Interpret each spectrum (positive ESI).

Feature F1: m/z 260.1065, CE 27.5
260.1067(346)(C10H18N3O3S+ (precursor)) 216.1167(192)(C9H18N3OS+ loss of CO2) 201.0930(265) 201.0329(460)(C7H9N2O3S+ loss of C3H9N) 183.0224(290)(C7H7N2O2S+ loss of C3H11NO) 157.0431(222)(C6H9N2OS+) 155.0274(196)(C6H7N2OS+) 147.0764(135)(C5H11N2O3+) 143.1180(187)(C7H15N2O+) 130.0499(128)(C5H8NO3+) 129.1024(167)(C6H13N2O+) 86.0971(351)(C5H12N+) 84.0814(999)(C5H10N+) 82.0294(546)(C4H4NO+) 74.0067(210)(C2H4NS+) 72.0815(333)(C4H10N+) 60.0816(500)(C3H10N+) 56.0503(126)(C3H6N+)
Annotation: Best ion formula, uncertain: C10H18N3O3S+. Estimated probability 0.63.

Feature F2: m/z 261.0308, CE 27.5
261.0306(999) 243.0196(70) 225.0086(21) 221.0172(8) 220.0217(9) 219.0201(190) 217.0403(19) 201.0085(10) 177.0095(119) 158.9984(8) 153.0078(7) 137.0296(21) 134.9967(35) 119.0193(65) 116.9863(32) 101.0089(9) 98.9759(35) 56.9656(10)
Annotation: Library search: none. No confident formula. Losses from the precursor: H2O to 243.0196, C2H2O to 219.0201, CO2 to 217.0403.

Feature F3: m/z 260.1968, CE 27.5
260.1968(211)(C12H26N3O3+ (precursor)) 243.1703(69)(C12H23N2O3+ loss of NH3) 216.1166(122) 201.0930(150) 198.1059(62) 183.0825(44) 157.0432(98) 147.1128(76)(C6H15N2O2+) 147.0764(75)(C5H11N2O3+) 142.0196(50) 130.0864(49)(C6H12NO2+) 130.0500(69)(C5H8NO3+) 129.1024(120)(C6H13N2O+) 129.0483(67) 86.0971(151)(C5H12N+) 84.0814(999)(C5H10N+) 84.0451(64)(C4H6NO+) 60.0816(101)(C3H10N+)
Annotation: [M+H]+ of C12H25N3O3; a weak lead is H-Lys-Leu-OH, CC(C)CC(NC(=O)C(N)CCCCN)C(=O)O or something close to it. Likely class: Carboxylic acids and derivatives. Estimated probability 0.58.
Possible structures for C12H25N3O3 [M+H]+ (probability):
  32% H-Lys-Leu-OH, CC(C)CC(NC(=O)C(N)CCCCN)C(=O)O
  4% Lysyl-Isoleucine, CCC(C)C(NC(=O)C(N)CCCCN)C(=O)O
  4% leucyllysine, CC(C)CC(N)C(=O)NC(CCCCN)C(=O)O
  60% none of these

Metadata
Species named by the depositors: Solidago canadensis
MS platform: Q Exactive
Study: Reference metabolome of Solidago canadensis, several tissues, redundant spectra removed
